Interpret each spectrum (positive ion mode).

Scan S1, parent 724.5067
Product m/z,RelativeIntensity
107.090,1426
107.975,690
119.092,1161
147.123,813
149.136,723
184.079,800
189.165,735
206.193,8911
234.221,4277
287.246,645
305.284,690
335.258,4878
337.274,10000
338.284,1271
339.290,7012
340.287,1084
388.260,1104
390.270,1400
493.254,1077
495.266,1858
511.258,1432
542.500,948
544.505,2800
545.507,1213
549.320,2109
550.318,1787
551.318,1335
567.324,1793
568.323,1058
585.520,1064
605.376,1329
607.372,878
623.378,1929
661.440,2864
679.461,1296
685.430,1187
Not annotated. Observed at 9.2 min.

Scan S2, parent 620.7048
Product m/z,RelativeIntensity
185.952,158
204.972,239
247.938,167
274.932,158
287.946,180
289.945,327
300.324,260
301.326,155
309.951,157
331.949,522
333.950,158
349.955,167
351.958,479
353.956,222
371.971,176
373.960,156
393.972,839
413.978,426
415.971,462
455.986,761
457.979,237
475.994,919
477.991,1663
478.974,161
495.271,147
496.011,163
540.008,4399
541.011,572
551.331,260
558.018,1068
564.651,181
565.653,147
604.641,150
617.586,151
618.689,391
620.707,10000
Likely inorganic or metal-containing ion. Estimated probability 0.80. Observed at 9.5 min.

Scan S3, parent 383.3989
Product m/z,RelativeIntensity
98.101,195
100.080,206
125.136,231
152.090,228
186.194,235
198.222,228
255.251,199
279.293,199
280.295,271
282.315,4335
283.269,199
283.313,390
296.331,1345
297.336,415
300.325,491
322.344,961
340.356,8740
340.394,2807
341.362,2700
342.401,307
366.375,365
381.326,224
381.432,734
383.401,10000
Best ion formula, uncertain: C24H51N2O+. This scan alone may not settle the call. Observed at 9.5 min.

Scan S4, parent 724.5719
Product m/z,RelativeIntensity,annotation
119.088,204,
177.163,200,
189.164,291,
206.191,10000,C14H24N+
207.195,1320,
217.196,235,
224.200,276,
234.222,5742,C16H28N+
235.227,1345,
328.322,222,
335.260,242,
337.272,1161,
339.288,632,
493.250,587,
495.265,362,
496.268,204,
511.263,211,
544.509,2800,
545.512,992,
546.519,662,
549.310,1929,
550.317,593,
551.322,412,
562.516,210,
567.329,218,
605.374,2430,
606.377,990,
607.385,454,
608.388,234,
623.387,211,
661.437,1969,
662.439,1261,
663.445,297,
679.448,997,
680.453,593,
A weak lead: HexCer 36:3;O2, C42H77NO8, [M+H]+. Estimated probability 0.65. Observed at 9.2 min.

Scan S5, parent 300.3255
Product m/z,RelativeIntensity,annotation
114.133,595,
128.145,671,C8H18N+
133.059,411,
156.172,383,
174.190,377,
198.223,479,C13H28N+
199.103,479,
228.084,377,
240.264,582,
253.214,438,
254.285,10000,C17H36N+
255.288,1772,
256.265,390,
268.297,424,
282.281,903,
285.299,534,
295.307,438,
298.303,383,
298.350,2698,
The ion is C19H42NO+. This scan alone may not settle the call. Estimated probability 0.98. Observed at 9.4 min.

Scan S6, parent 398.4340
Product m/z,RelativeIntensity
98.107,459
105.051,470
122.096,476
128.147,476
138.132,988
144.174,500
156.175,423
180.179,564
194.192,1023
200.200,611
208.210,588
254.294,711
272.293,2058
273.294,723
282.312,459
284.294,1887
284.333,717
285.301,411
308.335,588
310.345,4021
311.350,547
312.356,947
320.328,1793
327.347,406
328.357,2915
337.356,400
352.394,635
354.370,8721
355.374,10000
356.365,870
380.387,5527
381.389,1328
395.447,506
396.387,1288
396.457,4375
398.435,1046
Best ion formula, uncertain: C26H56NO+. This scan alone may not settle the call. Observed at 9.3 min.

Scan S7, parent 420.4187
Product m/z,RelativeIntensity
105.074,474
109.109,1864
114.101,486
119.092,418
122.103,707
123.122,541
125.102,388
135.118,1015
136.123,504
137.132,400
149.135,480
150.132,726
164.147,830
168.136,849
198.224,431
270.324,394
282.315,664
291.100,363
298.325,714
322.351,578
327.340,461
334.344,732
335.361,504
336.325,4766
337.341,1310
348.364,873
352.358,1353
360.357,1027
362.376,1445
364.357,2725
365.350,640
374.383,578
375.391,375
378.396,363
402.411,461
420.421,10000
Precursor loses C5H8 to 352.358. Low-mass fragments fit 135.118 C10H15+. Observed at 9.2 min.

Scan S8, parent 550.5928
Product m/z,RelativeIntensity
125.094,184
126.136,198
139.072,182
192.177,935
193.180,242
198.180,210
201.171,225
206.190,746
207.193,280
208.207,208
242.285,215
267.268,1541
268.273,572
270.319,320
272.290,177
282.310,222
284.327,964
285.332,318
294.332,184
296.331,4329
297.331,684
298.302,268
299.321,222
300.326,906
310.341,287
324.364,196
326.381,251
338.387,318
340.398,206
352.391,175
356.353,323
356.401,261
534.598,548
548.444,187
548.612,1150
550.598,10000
Best ion formula, uncertain: C37H76NO+. This scan alone may not settle the call. Observed at 9.5 min.

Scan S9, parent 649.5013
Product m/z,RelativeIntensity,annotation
207.101,1293,C10H16NaO3+
211.060,348,
223.138,249,
263.126,1227,C13H20NaO4+
284.301,289,
313.274,894,
328.356,202,
334.208,223,
335.154,703,
335.255,266,
337.234,324,
340.390,287,
342.394,233,
393.250,350,
407.279,362,
421.249,233,
449.321,470,
475.302,221,
507.365,242,
519.366,10000,C29H52NaO6+
520.369,3765,
521.381,402,
549.306,473,
552.342,273,
592.682,261,
631.497,395,
632.667,334,
633.478,303,
646.723,357,
647.731,491,
649.506,764,precursor
Best ion formula, uncertain: C37H70NaO7+. This scan alone may not settle the call. Estimated probability 0.76. Observed at 9.4 min.

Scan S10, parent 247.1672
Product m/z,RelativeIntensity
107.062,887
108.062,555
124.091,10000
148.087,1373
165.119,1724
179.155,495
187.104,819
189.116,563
Best ion formula, uncertain: C12H19N6+. This scan alone may not settle the call. Much of the strong signal is not assigned to this ion. Observed at 9.5 min.

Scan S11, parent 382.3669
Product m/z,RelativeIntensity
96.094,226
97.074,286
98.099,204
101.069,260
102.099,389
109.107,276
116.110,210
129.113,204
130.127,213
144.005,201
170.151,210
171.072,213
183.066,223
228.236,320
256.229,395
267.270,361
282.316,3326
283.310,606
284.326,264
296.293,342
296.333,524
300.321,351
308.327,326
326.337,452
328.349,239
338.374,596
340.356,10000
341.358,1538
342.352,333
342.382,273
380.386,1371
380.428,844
The ion is C24H48NO2+. This scan alone may not settle the call. Observed at 9.3 min.

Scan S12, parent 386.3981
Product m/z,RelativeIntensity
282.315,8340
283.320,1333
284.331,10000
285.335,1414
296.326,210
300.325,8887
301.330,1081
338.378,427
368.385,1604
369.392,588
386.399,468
Best ion formula, uncertain: C24H52NO2+. This ion alone may not settle the call. Observed at 9.4 min.

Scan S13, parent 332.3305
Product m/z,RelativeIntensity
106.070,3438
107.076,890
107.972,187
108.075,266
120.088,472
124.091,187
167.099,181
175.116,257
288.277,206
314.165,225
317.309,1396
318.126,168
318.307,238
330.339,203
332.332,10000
Best ion formula, uncertain: C23H42N+. This scan alone may not settle the call. Observed at 9.3 min.

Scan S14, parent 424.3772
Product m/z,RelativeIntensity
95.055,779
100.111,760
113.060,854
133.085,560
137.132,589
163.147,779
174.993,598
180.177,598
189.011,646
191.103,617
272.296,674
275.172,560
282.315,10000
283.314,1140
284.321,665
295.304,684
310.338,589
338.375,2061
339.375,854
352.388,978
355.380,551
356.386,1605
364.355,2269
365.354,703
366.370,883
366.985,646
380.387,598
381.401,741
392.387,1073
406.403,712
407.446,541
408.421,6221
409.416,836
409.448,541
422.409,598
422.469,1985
Best ion formula, uncertain: C26H50NO3+. This scan alone may not settle the call. Observed at 9.3 min.

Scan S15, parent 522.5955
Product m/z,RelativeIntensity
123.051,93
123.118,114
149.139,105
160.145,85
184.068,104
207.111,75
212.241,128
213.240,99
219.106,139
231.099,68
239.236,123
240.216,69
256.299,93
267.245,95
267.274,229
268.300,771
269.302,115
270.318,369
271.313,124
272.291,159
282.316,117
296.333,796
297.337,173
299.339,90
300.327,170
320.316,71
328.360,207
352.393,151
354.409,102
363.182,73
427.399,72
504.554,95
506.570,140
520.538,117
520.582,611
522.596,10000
Low-mass fragments fit 160.145 C7H18N3O+, 123.118 C9H15+. Observed at 9.2 min.

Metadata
Species: Trachymyrmex septentrionalis
Mass spectrometer: impact
Preparation in this study: DCM:MeOH 2:1 extraction; UltiMate 3000 UPLC, Kinetex 1.7 um C18 column (50x2.1 mm), Maxis Q-TOF (Bruker) ESI positive MS/MS.
Treatment: control (PBS)
Extract: dichloromethane-methanol 2:1
Material: ant
Study: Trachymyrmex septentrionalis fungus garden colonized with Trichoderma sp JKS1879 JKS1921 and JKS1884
Keywords: Fungus garden, Trichoderma
MassIVE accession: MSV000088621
